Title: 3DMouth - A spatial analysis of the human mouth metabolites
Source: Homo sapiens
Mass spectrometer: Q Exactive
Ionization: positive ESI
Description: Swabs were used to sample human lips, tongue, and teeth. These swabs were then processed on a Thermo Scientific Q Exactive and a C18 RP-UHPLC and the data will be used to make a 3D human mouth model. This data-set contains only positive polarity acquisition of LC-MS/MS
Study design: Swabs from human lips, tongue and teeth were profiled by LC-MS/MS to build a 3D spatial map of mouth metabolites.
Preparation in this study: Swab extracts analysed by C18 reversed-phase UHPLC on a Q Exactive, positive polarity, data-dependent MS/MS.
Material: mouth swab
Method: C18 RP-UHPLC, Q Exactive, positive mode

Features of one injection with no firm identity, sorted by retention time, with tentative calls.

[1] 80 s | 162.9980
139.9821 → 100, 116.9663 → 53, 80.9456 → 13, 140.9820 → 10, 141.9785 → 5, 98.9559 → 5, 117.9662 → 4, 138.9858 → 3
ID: Reads as inorganic or metal-containing ion. (p = 0.80)

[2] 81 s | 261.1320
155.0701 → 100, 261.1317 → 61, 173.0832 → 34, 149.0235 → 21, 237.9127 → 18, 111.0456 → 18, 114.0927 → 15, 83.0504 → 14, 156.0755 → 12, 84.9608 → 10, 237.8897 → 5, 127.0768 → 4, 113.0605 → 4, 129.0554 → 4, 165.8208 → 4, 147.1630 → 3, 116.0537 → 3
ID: Reads as magnesium adduct ion (MgC12H19N3O2+). (p = 0.65)

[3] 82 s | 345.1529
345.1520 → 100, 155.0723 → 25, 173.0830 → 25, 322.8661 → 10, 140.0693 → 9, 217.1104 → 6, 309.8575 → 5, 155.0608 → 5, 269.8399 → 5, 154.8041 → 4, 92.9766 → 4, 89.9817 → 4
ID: Best ion formula, uncertain: C14H26NaO8+. Another ion of the same compound would help confirm this.

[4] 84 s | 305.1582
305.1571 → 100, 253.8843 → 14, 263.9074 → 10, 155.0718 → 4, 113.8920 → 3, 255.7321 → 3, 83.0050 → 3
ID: Best ion formula, uncertain: C12H26NaO7+. This scan alone may not settle the call.

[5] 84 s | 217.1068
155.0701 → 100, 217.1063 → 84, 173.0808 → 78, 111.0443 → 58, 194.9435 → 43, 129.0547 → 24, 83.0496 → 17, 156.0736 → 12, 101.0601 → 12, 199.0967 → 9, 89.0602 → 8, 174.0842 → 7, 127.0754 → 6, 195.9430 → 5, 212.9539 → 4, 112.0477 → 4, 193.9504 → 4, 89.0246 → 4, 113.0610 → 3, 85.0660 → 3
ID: Best ion formula, uncertain: C10H17O5+. (p = 0.86).
Peak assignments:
- m/z 83.0496 C5H7O+
- m/z 89.0602 C4H9O2+
- m/z 101.0601 C5H9O2+
- m/z 111.0443 C6H7O2+
- m/z 127.0754 C7H11O2+
- m/z 129.0547 C6H9O3+
- m/z 173.0808 C8H13O4+
- m/z 199.0967 C10H15O4+
- m/z 217.1063 C10H17O5+ (precursor)

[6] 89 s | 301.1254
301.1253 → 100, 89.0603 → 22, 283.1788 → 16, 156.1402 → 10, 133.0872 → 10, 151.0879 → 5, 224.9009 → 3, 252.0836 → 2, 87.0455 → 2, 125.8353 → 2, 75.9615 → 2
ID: Best ion formula, uncertain: C13H18N4NaO3+. Another ion of the same compound would help confirm this. (p = 0.54).
Peak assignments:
- m/z 87.0455 C4H7O2+
- m/z 151.0879 C8H11N2O+
- m/z 301.1253 C13H18N4NaO3+ (precursor)

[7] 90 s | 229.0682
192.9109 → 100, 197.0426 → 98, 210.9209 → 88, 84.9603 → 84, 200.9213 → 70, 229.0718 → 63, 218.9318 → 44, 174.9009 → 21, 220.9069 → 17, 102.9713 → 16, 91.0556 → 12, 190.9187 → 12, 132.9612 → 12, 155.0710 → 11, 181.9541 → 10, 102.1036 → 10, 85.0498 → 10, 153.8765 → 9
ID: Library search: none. No confident formula. Neutral losses: CH4O to 197.0426.

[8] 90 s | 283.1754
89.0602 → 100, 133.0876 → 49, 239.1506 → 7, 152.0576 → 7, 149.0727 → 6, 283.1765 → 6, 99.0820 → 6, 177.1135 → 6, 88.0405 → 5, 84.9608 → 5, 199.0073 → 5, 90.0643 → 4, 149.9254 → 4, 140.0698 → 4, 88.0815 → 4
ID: [M+H]+ of C12H26O7, probably Hexaethylene glycol, OCCOCCOCCOCCOCCOCCO. Likely class: Organooxygen compounds. (p = 0.80).
Candidates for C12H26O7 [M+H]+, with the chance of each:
- Hexaethylene glycol, OCCOCCOCCOCCOCCOCCO, p=0.80
- not listed, p=0.20
Peak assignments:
- m/z 89.0602 C4H9O2+
- m/z 99.0820 C6H11O+
- m/z 177.1135 C8H17O4+
- m/z 239.1506 C10H23O6+
- m/z 283.1765 C12H27O7+ (precursor)

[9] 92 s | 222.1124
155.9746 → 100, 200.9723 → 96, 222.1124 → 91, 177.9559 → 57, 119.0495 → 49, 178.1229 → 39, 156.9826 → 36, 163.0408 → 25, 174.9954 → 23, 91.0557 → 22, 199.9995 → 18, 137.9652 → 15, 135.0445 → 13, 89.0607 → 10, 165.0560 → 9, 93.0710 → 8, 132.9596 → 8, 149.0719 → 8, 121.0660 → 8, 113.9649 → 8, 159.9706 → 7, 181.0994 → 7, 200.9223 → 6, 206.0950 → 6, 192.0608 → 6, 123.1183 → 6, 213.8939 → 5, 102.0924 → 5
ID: The ion is C12H16NO3+. This scan alone may not settle the call. Much of the strong signal is not assigned to this ion.

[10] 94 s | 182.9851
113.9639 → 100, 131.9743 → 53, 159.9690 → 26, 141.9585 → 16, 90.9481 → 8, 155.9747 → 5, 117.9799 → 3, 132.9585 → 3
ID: Reads as inorganic or metal-containing ion. (p = 0.80)

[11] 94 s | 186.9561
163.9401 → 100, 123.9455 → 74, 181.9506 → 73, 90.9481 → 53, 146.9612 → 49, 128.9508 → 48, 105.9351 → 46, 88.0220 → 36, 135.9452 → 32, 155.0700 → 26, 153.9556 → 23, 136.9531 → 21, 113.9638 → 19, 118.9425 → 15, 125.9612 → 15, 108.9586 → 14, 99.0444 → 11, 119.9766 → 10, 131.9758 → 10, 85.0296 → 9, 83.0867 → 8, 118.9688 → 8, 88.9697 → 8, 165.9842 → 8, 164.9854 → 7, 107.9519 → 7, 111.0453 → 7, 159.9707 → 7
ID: Reads as inorganic or metal-containing ion. (p = 0.80)

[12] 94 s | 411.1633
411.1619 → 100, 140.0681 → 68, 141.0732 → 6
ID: The ion is C18H28NaO9+. Another ion of the same compound would help confirm this.

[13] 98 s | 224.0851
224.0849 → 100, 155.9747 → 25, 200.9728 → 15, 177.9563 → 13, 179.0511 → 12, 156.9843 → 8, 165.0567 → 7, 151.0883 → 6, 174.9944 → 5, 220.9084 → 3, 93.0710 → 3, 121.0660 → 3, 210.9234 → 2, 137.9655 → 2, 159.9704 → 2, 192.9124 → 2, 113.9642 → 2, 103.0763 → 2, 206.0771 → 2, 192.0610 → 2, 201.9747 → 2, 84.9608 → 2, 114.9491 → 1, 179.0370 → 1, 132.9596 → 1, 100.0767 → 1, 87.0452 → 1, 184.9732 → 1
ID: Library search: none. No confident formula. Low-mass fragments fit 121.0660 C8H9O+, 93.0710 C7H9+.

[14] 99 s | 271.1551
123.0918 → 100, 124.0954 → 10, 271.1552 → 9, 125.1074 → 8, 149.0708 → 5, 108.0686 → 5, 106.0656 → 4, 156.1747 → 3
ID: C15H19N4O+; most likely C15H18N4O as [M+H]+. No structure assigned. Likely class: Benzene and substituted derivatives. (p = 0.84).
Candidates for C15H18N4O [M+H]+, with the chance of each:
- 1,3-bis(5-amino-2-methylphenyl)urea, Cc1ccc(N)cc1NC(=O)Nc1cc(N)ccc1C, p=0.32
- 1,3-bis(3-amino-4-methylphenyl)urea, Cc1ccc(NC(=O)Nc2ccc(C)c(N)c2)cc1N, p=0.12
- not listed, p=0.56
Peak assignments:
- m/z 123.0918 C7H11N2+
- m/z 125.1074 C7H13N2+
- m/z 149.0708 C8H9N2O+
- m/z 271.1552 C15H19N4O+ (precursor)

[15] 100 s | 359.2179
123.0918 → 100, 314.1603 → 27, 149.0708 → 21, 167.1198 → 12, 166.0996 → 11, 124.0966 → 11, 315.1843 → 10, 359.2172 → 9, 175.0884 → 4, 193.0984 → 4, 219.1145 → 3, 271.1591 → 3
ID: Best ion formula, uncertain: C18H27N6O2+. (p = 0.65).
Peak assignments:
- m/z 123.0918 C7H11N2+
- m/z 149.0708 C8H9N2O+
- m/z 175.0884 C10H11N2O+
- m/z 193.0984 C10H13N2O2+
- m/z 314.1603 C16H20N5O2+
- m/z 315.1843 C17H23N4O2+
- m/z 359.2172 C18H27N6O2+ (precursor)

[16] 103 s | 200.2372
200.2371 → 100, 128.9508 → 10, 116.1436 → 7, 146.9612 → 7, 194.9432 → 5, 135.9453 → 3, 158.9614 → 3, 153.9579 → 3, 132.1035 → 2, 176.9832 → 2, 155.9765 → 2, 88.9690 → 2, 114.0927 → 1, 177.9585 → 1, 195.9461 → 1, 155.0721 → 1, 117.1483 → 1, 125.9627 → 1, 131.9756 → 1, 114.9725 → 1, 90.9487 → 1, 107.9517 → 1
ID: Best ion formula, uncertain: C13H30N+. This scan alone may not settle the call.

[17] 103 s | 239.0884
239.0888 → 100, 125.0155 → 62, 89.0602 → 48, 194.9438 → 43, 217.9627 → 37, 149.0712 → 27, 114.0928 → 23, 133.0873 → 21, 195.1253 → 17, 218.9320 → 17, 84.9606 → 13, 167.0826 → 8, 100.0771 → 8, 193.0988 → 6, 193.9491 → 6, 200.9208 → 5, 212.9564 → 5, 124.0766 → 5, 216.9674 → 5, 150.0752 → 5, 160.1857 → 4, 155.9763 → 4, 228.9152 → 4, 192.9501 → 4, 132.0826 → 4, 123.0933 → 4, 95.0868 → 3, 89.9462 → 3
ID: Best ion formula, uncertain: C10H16NaO5+. Another ion of the same compound would help confirm this. Much of the strong signal is not assigned to this ion.

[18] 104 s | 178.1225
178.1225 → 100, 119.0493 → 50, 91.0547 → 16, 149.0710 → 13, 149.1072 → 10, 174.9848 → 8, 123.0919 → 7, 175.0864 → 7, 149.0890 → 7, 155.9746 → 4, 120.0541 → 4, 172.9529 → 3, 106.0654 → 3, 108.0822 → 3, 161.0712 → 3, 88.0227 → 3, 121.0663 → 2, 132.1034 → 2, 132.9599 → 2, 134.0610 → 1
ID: Best ion formula, uncertain: C11H16NO+. (p = 0.59).
Peak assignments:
- m/z 91.0547 C7H7+
- m/z 106.0654 C7H8N+
- m/z 108.0822 C7H10N+
- m/z 119.0493 C8H7O+
- m/z 121.0663 C8H9O+
- m/z 178.1225 C11H16NO+ (precursor)

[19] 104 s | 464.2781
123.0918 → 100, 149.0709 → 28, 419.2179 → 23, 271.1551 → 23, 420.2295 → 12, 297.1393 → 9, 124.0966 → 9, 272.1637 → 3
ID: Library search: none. No confident formula. Neutral losses: C2H7N to 419.2179. Low-mass fragments fit 123.0918 C7H11N2+.
